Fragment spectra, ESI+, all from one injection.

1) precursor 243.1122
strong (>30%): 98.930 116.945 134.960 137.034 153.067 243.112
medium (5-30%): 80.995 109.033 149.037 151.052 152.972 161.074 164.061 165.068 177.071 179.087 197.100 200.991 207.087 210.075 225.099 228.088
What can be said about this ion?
C14H15N2O2+; most likely C14H14N2O2 as [M+H]+. No structure assigned. Much of the strong signal is not assigned to this ion. Observed at 86 s.

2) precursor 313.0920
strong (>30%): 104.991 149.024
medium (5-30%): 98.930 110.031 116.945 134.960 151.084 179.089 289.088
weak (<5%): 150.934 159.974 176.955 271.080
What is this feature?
Ion formula probably C14H17O8+. Another ion of the same compound would help confirm this. Observed at 114 s.
Annotated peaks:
- 271.080 C12H15O7+ (C2H2O lost)
- 149.024 C8H5O3+ (C6H12O5 lost)

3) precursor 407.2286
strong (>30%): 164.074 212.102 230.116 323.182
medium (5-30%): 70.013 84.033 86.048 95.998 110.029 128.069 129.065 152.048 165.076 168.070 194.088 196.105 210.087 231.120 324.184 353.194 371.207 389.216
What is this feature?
Losses from the precursor: H2O to 389.216, 2 H2O to 371.207, 3 H2O to 353.194. Observed at 149 s.

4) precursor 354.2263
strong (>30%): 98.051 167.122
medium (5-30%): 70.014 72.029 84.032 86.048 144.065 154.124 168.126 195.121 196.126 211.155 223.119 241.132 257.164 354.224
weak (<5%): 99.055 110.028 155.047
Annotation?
No annotation. Observed at 181 s.

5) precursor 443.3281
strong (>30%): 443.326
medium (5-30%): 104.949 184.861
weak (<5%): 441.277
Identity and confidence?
Ion formula probably C27H43N2O3+. Observed at 345 s.

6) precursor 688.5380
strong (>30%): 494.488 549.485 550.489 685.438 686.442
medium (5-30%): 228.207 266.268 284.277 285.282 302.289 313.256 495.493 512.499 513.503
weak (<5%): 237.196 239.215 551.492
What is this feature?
Ion formula C38H74NO9+; adduct and structure open. This scan alone may not settle the call. Observed at 416 s.

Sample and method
Species: Xenorhabdus hominickii
Acquired on: impact HD
Run details: extract: methanol; setting: growth temperature 30 C; medium: DSMZ medium 830; strain: DSM 17903
Data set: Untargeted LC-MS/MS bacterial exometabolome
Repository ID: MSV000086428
